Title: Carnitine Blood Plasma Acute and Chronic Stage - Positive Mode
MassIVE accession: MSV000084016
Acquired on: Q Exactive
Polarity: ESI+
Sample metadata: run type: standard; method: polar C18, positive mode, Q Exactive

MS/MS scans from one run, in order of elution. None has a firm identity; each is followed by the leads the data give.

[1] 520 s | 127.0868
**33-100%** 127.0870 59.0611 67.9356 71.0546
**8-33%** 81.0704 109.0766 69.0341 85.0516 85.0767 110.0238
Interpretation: Fragment formulas: 109.0766 C6H9N2+, 59.0611 C2H7N2+. C6H11N2O+; most likely C6H10N2O as [M+H]+. No structure assigned. Confidence 0.79.

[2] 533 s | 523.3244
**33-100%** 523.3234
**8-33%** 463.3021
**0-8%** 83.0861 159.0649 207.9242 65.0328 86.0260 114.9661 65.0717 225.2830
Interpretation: Composition C27H48NaO8+; not identified further. This ion alone may not settle the call.

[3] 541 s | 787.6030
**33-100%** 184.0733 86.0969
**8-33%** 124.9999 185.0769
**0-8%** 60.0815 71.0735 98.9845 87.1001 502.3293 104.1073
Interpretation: Composition C44H85NO8P+; not identified further. Class: Glycerophospholipids. What was isolated is the M+1 isotope of that ion. Confidence 0.94.

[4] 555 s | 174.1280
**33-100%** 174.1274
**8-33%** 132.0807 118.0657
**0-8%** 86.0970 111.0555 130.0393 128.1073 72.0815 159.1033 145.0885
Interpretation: Assigned ions: 132.0807 C9H10N+, 118.0657 C8H8N+, 86.0970 C5H12N+, 72.0815 C4H10N+. [M+H]+ of C12H15N, probably 2,2,4-Trimethyl-1,2-dihydroquinoline, CC1=CC(C)(C)Nc2ccccc21. Confidence 0.79.
Structure candidates for C12H15N [M+H]+, most likely first: 79% 2,2,4-Trimethyl-1,2-dihydroquinoline, CC1=CC(C)(C)Nc2ccccc21; 21% none of these

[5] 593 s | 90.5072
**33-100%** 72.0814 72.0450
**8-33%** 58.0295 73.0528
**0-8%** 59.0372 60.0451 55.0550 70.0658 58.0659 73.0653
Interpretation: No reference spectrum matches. No confident formula.

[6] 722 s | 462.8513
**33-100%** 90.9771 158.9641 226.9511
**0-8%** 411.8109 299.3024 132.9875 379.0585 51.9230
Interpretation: Probably not a sample metabolite as such: salt cluster ion, C4H8O10Cl2Na6K+. Confidence 0.87.

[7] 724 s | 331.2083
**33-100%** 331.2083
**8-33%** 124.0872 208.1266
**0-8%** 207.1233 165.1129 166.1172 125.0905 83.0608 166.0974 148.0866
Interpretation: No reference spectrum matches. No confident formula. Fragments with one fitting formula: 166.0974 C8H12N3O+, 148.0866 C8H10N3+, 124.0872 C6H10N3+, 83.0608 C4H7N2+.

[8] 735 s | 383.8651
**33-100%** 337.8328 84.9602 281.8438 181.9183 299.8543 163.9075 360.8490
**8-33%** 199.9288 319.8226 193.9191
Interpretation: Reads as inorganic or metal-containing ion. Confidence 0.65.

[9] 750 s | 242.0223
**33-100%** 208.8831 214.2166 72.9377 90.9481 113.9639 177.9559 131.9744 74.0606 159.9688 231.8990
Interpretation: Reads as inorganic or metal-containing ion. Confidence 0.80.
